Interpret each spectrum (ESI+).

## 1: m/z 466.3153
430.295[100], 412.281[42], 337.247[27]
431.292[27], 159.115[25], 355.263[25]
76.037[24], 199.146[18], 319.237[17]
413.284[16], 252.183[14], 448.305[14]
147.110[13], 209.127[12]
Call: Likely formula C26H43NO6 ([M+H]+, ion C26H44NO6+). Class: Steroids and steroid derivatives. This scan alone may not settle the call. Estimated probability 0.87. Retention time: 3.1 min.
Structure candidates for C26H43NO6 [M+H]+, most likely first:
glycohyocholic acid, CC(CCC(=O)NCC(=O)O)C1CCC2C3C(O)C(O)C4CC(O)CCC4(C)C3CCC12C, p=0.07
CC(CCC(=O)NCC(=O)O)C1CCC2C3(O)CCC4CC(O)CCC4(C)C3CC(O)C12C, p=0.05
not listed, p=0.88
Peak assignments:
355.263: C24H35O2+ (loss of C2H9NO4)
430.295: C26H40NO4+ (loss of 2 H2O)
448.305: C26H42NO5+ (loss of H2O)

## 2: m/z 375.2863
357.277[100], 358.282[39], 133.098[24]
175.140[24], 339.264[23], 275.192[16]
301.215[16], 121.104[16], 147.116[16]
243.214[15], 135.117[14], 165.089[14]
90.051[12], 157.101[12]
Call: Composition C24H39O3+; not identified further. This scan alone may not settle the call. Some main peaks are unassigned, so the spectrum may be mixed. Retention time: 4.1 min.

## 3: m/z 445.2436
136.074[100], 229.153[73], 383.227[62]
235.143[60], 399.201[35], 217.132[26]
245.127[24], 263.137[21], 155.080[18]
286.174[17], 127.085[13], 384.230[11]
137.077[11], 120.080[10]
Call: Mass differences fit C2H6O to 399.201. Retention time: 2.8 min.

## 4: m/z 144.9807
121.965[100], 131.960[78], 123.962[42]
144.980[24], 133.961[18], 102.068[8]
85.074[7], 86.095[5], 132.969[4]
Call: Likely inorganic or metal-containing ion. Estimated probability 0.80. Retention time: 9.3 min.

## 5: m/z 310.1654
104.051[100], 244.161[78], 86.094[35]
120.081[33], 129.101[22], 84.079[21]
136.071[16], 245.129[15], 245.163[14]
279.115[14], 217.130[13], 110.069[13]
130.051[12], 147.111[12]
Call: Fragments with one fitting formula: 84.079 C5H10N+. Retention time: 2.4 min.

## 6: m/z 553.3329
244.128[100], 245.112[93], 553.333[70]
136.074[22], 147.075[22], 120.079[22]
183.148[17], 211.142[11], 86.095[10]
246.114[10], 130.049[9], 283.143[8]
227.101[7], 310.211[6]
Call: Tentatively CC(C)CC(N)C(=O)N1CCCC1C(=O)NC(C(=O)N1CCCC1C(=O)NC(CCC(N)=O)C(=O)O)C(C)C or a related isomer (C26H44N6O7, [M+H]+). Estimated probability 0.58. Retention time: 2.4 min.
Structure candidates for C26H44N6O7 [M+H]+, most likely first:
CC(C)CC(N)C(=O)N1CCCC1C(=O)NC(C(=O)N1CCCC1C(=O)NC(CCC(N)=O)C(=O)O)C(C)C, p=0.58
CCC(C)C(N)C(=O)N1CCCC1C(=O)NC(C(=O)N1CCCC1C(=O)NC(CCC(N)=O)C(=O)O)C(C)C (in silico), p=0.05
not listed, p=0.37
Peak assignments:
86.095: C5H12N+
130.049: C5H8NO3+
147.075: C5H11N2O3+
183.148: C10H19N2O+
227.101: C10H15N2O4+
244.128: C10H18N3O4+
245.112: C10H17N2O5+
283.143: C17H19N2O2+
310.211: C16H28N3O3+
553.333: C26H45N6O7+ (precursor)

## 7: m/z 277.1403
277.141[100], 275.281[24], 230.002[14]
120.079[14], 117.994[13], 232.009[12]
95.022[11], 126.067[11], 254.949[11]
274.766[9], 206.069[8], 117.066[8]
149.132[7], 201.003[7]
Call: Best ion formula, uncertain: C14H22NaO4+. This ion alone may not settle the call. Retention time: 3.4 min.

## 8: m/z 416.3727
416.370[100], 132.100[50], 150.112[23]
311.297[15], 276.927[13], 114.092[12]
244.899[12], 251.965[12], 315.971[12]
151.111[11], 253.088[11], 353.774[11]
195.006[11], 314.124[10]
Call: Best ion formula, uncertain: C24H50NO4+. Retention time: 5.3 min.

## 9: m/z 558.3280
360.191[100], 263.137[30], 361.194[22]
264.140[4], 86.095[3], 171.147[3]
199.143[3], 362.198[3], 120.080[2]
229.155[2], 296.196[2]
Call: Likely CC(C)C(N)C(=O)NC(C(=O)N1CCCC1C(=O)N1CCCC1C(=O)NC(Cc1ccccc1)C(=O)O)C(C)C or a close isomer (C29H43N5O6, [M+H]+). Class: Polypeptides. Estimated probability 0.78. Retention time: 2.6 min.
Structure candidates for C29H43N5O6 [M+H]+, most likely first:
CC(C)C(N)C(=O)NC(C(=O)N1CCCC1C(=O)N1CCCC1C(=O)NC(Cc1ccccc1)C(=O)O)C(C)C, p=0.78
not listed, p=0.22
Peak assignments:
263.137: C14H19N2O3+
360.191: C19H26N3O4+ (loss of C10H18N2O2)

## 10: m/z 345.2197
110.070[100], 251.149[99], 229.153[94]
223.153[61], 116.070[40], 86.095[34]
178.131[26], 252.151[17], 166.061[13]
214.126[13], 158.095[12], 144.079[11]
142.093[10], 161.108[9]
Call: Fragments with one fitting formula: 116.070 C5H10NO2+, 86.095 C5H12N+. Retention time: 2.7 min.

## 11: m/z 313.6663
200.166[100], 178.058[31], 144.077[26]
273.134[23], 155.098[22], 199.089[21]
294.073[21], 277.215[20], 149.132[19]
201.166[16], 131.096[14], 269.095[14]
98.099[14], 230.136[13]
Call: Not annotated. Retention time: 3.2 min.

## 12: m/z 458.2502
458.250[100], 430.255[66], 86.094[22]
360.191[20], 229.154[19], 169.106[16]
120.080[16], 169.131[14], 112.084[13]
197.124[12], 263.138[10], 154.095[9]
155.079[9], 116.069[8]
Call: Best ion formula, uncertain: C22H32N7O4+. This scan alone may not settle the call. Estimated probability 0.70. Retention time: 2.5 min.
Peak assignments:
116.069: C5H10NO2+
155.079: C5H9N5O+•
197.124: C5H17N4O4+
229.154: C11H21N2O3+
263.138: C14H19N2O3+ (loss of C8H13N5O)
430.255: C21H32N7O3+ (loss of CO)
458.250: C22H32N7O4+ (precursor)

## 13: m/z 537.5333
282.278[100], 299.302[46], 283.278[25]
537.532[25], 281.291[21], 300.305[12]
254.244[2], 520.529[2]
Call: Composition C34H69N2O2+; not identified further. This scan alone may not settle the call. Retention time: 7.5 min.

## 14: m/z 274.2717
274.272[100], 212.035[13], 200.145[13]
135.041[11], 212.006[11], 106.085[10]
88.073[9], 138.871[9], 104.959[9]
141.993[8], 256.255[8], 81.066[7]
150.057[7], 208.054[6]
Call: Composition C16H36NO2+; not identified further. This scan alone may not settle the call. Retention time: 3.4 min.

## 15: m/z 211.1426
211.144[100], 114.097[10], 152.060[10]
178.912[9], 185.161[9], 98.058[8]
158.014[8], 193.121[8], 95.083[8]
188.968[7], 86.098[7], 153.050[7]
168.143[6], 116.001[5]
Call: Composition C11H19N2O2+; not identified further. This scan alone may not settle the call. Retention time: 5.4 min.

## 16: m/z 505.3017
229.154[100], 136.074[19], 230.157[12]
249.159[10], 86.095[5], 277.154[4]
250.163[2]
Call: Tentatively CCC(C)C(NC(=O)C1CCCN1C(=O)C(NC(=O)C(N)Cc1ccc(O)cc1)C(C)CC)C(=O)O or a related isomer (C26H40N4O6, [M+H]+). Class: Polypeptides. Estimated probability 0.53. Retention time: 2.6 min.
Structure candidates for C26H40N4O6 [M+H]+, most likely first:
CCC(C)C(NC(=O)C1CCCN1C(=O)C(NC(=O)C(N)Cc1ccc(O)cc1)C(C)CC)C(=O)O, p=0.38
CCC(C)C(NC(=O)C1CCCN1C(=O)C(CC(C)C)NC(=O)C(N)Cc1ccc(O)cc1)C(=O)O (in silico), p=0.03
CCC(C)C(NC(=O)C(N)Cc1ccc(O)cc1)C(=O)N1CCCC1C(=O)NC(CC(C)C)C(=O)O (in silico), p=0.03
not listed, p=0.56
Peak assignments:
86.095: C5H12N+
229.154: C11H21N2O3+
249.159: C14H21N2O2+

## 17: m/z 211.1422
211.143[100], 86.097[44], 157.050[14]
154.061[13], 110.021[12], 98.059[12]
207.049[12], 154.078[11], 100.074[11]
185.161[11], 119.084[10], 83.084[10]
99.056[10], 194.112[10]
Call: Composition C11H19N2O2+; not identified further. This scan alone may not settle the call. Retention time: 4.3 min.

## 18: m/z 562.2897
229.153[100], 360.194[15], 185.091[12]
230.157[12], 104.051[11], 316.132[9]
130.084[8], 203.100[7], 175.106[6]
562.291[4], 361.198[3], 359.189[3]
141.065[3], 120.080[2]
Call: Likely formula C24H43N5O8S ([M+H]+, ion C24H44N5O8S+). Estimated probability 0.90. Retention time: 2.5 min.
Peak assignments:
185.091: C8H13N2O3+
229.153: C11H21N2O3+
316.132: C13H22N3O4S+
360.194: C16H30N3O4S+
562.291: C24H44N5O8S+ (precursor)

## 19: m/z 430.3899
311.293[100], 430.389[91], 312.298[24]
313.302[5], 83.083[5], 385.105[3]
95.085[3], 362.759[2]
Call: Composition C25H52NO4+; not identified further. This scan alone may not settle the call. Estimated probability 0.96. Retention time: 5.4 min.
Structure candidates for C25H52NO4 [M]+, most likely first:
bis(2-hydroxyethyl)-methyl-(2-octadecanoyloxyethyl)azanium, CCCCCCCCCCCCCCCCCC(=O)OCC[N+](C)(CCO)CCO, p=0.35
not listed, p=0.65
Peak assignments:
311.293: C20H39O2+ (loss of C5H13NO2)
430.389: C25H52NO4+ (precursor)

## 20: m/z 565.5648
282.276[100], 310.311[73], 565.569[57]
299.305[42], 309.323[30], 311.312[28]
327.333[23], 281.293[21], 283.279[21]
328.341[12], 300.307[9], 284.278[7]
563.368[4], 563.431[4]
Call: Likely N-[2-(hexadecanoylamino)ethyl]octadecanamide, CCCCCCCCCCCCCCCCCC(=O)NCCNC(=O)CCCCCCCCCCCCCCC or a close isomer (C36H72N2O2, [M+H]+). Class: Fatty Acyls. This scan alone may not settle the call. Estimated probability 0.73. Retention time: 9.5 min.
Structure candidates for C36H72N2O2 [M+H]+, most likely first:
N-[2-(hexadecanoylamino)ethyl]octadecanamide, CCCCCCCCCCCCCCCCCC(=O)NCCNC(=O)CCCCCCCCCCCCCCC, p=0.73
not listed, p=0.27
Peak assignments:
281.293: C18H37N2+
282.276: C18H36NO+
299.305: C18H39N2O+
310.311: C20H40NO+
327.333: C20H43N2O+
565.569: C36H73N2O2+ (precursor)

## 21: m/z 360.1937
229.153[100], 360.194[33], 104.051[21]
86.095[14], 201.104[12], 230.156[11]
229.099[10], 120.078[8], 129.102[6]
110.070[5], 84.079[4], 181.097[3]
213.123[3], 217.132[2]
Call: Likely formula C16H29N3O4S ([M+H]+, ion C16H30N3O4S+). Estimated probability 0.92. Retention time: 2.4 min.
Structure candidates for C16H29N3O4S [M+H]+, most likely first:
Met-Pro-Ile, CCC(C)C(NC(=O)C1CCCN1C(=O)C(N)CCSC)C(=O)O, p=0.26
Met-Pro-Leu, CSCCC(N)C(=O)N1CCCC1C(=O)NC(CC(C)C)C(=O)O, p=0.21
not listed, p=0.53
Peak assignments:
84.079: C5H10N+
104.051: C4H10NS+
110.070: C5H8N3+
201.104: C9H17N2OS+ (loss of C7H13NO3)
229.099: C10H17N2O2S+ (loss of C6H13NO2)
229.153: C11H21N2O3+ (loss of C5H9NOS)
360.194: C16H30N3O4S+ (precursor)

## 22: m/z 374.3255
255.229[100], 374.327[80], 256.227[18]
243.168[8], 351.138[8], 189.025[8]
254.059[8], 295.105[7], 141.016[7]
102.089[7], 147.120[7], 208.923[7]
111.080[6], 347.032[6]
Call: Best ion formula, uncertain: C21H44NO4+. Estimated probability 0.58. Retention time: 4.2 min.
Peak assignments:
111.080: C7H11O+
255.229: C16H31O2+ (loss of C5H13NO2)
256.227: C15H30NO2+ (loss of C6H14O2)
374.327: C21H44NO4+ (precursor)

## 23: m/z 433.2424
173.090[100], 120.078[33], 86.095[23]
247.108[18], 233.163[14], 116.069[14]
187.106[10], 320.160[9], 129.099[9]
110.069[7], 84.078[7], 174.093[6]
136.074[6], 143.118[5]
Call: Likely formula C22H32N4O5 ([M+H]+, ion C22H33N4O5+). Some main peaks are unassigned, so the spectrum may be mixed. Retention time: 2.4 min.

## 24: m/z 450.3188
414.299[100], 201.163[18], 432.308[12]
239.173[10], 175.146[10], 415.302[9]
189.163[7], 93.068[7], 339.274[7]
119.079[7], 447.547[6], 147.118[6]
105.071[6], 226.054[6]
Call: Tentatively glycodeoxycholic acid, CC(CCC(=O)NCC(=O)O)C1CCC2C3CCC4CC(O)CCC4(C)C3CC(O)C12C or a related isomer (C26H43NO5, [M+H]+). Class: Steroids and steroid derivatives. Estimated probability 0.56. Retention time: 3.6 min.
Structure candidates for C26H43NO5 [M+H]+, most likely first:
glycodeoxycholic acid, CC(CCC(=O)NCC(=O)O)C1CCC2C3CCC4CC(O)CCC4(C)C3CC(O)C12C, p=0.35
not listed, p=0.65
Peak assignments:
147.118: C11H15+
189.163: C14H21+
201.163: C15H21+
414.299: C26H40NO3+ (loss of 2 H2O)
432.308: C26H42NO4+ (loss of H2O)

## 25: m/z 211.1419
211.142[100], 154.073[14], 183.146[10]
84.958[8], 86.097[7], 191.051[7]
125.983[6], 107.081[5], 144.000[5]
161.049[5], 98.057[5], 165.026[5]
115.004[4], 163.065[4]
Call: Mass differences fit CO to 183.146. Fragments with one fitting formula: 86.097 C5H12N+. Retention time: 3.3 min.

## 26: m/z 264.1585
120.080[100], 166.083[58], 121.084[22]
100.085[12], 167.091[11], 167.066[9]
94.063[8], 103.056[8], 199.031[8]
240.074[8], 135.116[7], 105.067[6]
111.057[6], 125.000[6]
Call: Composition C15H22NO3+; not identified further. This scan alone may not settle the call. Some main peaks are unassigned, so the spectrum may be mixed. Retention time: 3.2 min.

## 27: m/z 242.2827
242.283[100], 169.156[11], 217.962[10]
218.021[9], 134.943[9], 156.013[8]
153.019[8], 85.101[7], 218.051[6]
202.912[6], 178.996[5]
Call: Composition C16H36N+; not identified further. This scan alone may not settle the call. Retention time: 4.6 min.

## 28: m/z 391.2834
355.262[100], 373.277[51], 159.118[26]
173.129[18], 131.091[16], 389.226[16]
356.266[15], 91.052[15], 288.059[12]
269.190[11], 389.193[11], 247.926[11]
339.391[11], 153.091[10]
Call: Composition C24H39O4+; not identified further. Retention time: 3.7 min.

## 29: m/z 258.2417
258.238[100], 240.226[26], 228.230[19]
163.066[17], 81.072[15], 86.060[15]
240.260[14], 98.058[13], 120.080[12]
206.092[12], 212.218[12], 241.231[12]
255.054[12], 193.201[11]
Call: Mass differences fit CH2O to 228.230. Fragments with one fitting formula: 86.060 C4H8NO+. Retention time: 3.5 min.

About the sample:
Study organism: Homo sapiens
Instrument: maXis
Sample metadata: material: culture supernatant; medium: brain heart infusion broth; strain: Bacteroides stercoris CC31F; method: C18 reverse phase, positive ESI, maXis Impact HD; extract: SPE, 100% methanol elution; setting: anaerobic
Study: HMP cultures full set
